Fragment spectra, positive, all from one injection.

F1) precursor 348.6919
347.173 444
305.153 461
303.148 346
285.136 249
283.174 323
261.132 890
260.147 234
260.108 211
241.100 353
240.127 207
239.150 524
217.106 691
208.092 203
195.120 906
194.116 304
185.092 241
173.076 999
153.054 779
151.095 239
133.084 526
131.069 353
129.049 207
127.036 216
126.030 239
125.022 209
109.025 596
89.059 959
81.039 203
Fragments with one fitting formula: 89.059 C4H9O2+. Commonly read as 89.059 (polyethylene glycol unit), though other structures fit. Elutes at 2.8 min.

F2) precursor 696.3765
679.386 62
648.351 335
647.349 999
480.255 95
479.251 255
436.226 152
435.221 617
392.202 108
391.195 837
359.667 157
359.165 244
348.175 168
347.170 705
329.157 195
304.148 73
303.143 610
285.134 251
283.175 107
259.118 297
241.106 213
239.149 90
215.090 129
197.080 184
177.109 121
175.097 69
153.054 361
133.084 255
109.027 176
Tentative formulas, best first: C39H54NO10+, score 0.11. Elutes at 2.8 min.

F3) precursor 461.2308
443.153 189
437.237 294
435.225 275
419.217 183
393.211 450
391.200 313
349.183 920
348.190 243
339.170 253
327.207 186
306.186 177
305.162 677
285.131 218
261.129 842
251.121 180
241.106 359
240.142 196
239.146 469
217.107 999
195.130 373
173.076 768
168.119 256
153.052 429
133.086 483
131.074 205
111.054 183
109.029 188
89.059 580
Mass differences fit C2H2O to 419.217. Fragments with one fitting formula: 89.059 C4H9O2+. Commonly read as 89.059 (polyethylene glycol unit), though other structures fit. Elutes at 3.2 min.

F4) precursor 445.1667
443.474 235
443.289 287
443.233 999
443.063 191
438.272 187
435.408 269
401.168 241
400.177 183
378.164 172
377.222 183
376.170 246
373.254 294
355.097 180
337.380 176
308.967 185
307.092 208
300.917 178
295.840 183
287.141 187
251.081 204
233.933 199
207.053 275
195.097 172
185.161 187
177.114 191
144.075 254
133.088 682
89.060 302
Fragments with one fitting formula: 144.075 C5H10N3O2+, 89.060 C4H9O2+. Commonly read as 89.060 (polyethylene glycol unit), though other structures fit. Elutes at 3.2 min.

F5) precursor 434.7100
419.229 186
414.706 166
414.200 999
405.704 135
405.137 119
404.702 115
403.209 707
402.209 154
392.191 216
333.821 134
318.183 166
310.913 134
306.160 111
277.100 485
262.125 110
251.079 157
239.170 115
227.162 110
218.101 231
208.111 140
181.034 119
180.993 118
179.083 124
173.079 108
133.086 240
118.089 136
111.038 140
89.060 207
Mass differences fit HF to 414.706, CH2O to 404.702. Fragments with one fitting formula: 89.060 C4H9O2+. Commonly read as 89.060 (polyethylene glycol unit), though other structures fit. Elutes at 3.2 min.

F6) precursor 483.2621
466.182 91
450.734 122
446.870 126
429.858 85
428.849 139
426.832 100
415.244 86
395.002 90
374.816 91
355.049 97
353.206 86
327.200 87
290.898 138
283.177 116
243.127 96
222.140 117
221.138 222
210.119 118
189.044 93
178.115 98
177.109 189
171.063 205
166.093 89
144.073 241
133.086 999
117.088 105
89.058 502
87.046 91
Fragments with one fitting formula: 89.058 C4H9O2+, 87.046 C4H7O2+. Commonly read as 89.058 (polyethylene glycol unit), though other structures fit. Elutes at 3.4 min.

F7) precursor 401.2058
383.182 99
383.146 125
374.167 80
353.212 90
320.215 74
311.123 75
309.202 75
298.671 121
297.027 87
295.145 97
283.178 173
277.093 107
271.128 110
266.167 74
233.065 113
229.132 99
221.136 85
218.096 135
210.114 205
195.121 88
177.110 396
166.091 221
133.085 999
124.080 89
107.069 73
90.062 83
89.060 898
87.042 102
Fragments with one fitting formula: 107.069 C4H11O3+, 89.060 C4H9O2+. Commonly read as 89.060 (polyethylene glycol unit), though other structures fit. Elutes at 3.6 min.

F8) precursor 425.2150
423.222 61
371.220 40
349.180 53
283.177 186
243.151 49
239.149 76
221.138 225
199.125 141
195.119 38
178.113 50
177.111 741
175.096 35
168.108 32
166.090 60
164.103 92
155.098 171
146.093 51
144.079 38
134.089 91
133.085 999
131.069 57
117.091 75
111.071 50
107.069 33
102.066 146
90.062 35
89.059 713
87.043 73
Fragments with one fitting formula: 89.059 C4H9O2+, 87.043 C4H7O2+. Commonly read as 89.059 (polyethylene glycol unit), though other structures fit. Elutes at 3.6 min.

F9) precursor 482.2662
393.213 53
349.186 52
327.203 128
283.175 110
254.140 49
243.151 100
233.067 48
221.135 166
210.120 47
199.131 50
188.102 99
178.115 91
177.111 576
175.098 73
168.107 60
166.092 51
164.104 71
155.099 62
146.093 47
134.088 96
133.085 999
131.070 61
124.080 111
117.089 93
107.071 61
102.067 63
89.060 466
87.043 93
Fragments with one fitting formula: 89.060 C4H9O2+, 87.043 C4H7O2+. Commonly read as 89.060 (polyethylene glycol unit), though other structures fit. Elutes at 3.8 min.

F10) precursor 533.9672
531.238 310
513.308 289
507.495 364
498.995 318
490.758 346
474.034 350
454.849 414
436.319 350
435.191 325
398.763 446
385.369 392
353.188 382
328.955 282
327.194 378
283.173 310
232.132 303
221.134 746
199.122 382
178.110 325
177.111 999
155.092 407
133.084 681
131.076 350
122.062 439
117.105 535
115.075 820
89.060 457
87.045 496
Fragments with one fitting formula: 89.060 C4H9O2+, 87.045 C4H7O2+. Commonly read as 89.060 (polyethylene glycol unit), though other structures fit. Elutes at 3.9 min.

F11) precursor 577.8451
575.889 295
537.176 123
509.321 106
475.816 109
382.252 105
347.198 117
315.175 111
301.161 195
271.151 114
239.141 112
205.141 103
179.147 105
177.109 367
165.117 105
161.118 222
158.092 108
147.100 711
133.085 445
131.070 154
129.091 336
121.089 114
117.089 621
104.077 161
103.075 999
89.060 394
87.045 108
Fragments with one fitting formula: 89.060 C4H9O2+, 87.045 C4H7O2+. Commonly read as 89.060 (polyethylene glycol unit), though other structures fit. Elutes at 4.5 min.

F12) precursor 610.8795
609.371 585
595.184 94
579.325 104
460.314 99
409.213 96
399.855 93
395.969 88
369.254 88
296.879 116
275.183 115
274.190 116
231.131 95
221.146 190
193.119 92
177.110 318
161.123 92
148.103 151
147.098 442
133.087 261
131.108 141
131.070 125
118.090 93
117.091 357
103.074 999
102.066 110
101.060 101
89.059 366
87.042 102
Fragments with one fitting formula: 89.059 C4H9O2+, 87.042 C4H7O2+. Commonly read as 89.059 (polyethylene glycol unit), though other structures fit. Elutes at 4.6 min.

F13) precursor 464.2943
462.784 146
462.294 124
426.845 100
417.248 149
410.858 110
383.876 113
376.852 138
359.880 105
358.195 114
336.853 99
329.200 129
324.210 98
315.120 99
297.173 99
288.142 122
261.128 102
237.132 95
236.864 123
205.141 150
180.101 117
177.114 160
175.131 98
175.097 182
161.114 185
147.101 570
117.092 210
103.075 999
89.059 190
Fragments with one fitting formula: 89.059 C4H9O2+. Commonly read as 89.059 (polyethylene glycol unit), though other structures fit. Elutes at 4.7 min.

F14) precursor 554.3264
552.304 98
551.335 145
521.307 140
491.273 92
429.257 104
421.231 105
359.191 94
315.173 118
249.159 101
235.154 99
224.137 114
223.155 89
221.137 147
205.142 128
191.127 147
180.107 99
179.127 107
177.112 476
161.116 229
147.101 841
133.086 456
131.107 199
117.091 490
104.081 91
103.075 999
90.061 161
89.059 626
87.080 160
Fragments with one fitting formula: 104.081 C3H10N3O+, 89.059 C4H9O2+. Commonly read as 89.059 (polyethylene glycol unit), though other structures fit. Tentative formulas, best first: C29H49NO7P+, score 0.17. Elutes at 4.7 min.

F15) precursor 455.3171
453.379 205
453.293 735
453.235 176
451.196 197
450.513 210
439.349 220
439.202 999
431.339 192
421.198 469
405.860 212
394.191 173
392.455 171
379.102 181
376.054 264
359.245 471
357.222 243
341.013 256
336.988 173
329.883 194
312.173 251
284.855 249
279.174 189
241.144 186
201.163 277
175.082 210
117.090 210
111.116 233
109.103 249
Fragments with one fitting formula: 111.116 C8H15+, 109.103 C8H13+. Elutes at 6.5 min.

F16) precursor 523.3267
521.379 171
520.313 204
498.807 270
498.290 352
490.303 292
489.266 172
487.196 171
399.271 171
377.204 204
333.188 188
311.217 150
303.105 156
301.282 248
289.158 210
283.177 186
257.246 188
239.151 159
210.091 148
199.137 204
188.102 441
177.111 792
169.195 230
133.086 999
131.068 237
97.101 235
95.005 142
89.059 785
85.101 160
Fragments with one fitting formula: 169.195 C12H25+, 97.101 C7H13+, 89.059 C4H9O2+, 85.101 C6H13+. Commonly read as 89.059 (polyethylene glycol unit), though other structures fit. Elutes at 6.5 min.

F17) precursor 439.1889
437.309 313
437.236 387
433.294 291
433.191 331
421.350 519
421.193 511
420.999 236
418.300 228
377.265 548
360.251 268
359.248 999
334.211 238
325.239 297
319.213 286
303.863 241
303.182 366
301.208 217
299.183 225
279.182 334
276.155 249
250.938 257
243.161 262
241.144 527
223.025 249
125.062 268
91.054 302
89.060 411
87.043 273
Fragments with one fitting formula: 89.060 C4H9O2+, 87.043 C4H7O2+. Commonly read as 89.060 (polyethylene glycol unit), though other structures fit. Elutes at 6.5 min.

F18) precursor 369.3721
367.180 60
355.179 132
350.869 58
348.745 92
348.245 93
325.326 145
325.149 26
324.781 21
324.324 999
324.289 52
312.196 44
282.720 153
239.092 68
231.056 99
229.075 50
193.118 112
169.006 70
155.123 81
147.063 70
Best ion formula, uncertain: C24H49O2+. Another ion of the same compound would help confirm this. Some main peaks are unassigned, so the spectrum may be mixed. Elutes at 6.7 min.

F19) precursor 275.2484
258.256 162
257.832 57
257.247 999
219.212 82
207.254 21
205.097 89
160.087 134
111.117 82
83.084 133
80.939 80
Fragments with one fitting formula: 111.117 C8H15+, 83.084 C6H11+. Elutes at 7.6 min.

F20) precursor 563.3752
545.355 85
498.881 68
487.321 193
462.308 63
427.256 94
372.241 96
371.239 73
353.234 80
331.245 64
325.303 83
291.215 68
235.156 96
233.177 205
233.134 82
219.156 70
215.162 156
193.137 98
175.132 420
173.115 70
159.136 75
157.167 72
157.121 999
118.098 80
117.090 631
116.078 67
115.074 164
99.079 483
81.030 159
Fragments with one fitting formula: 118.098 C4H12N3O+. Elutes at 8.0 min.

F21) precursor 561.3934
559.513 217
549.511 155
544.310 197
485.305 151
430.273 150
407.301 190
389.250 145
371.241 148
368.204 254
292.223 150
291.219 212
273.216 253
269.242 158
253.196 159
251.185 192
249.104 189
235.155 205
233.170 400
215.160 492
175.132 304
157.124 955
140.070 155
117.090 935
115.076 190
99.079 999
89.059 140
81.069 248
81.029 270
Fragments with one fitting formula: 157.124 C9H17O2+, 89.059 C4H9O2+. Elutes at 8.1 min.

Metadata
Organism: Homo sapiens
Acquired on: maXis
Material: facial skin swab
Method: C18 reverse phase, ESI positive, maXis
Extract: ethanol-water 1:1
Clinical group: healthy
Dataset: Shiseido skin samples
Repository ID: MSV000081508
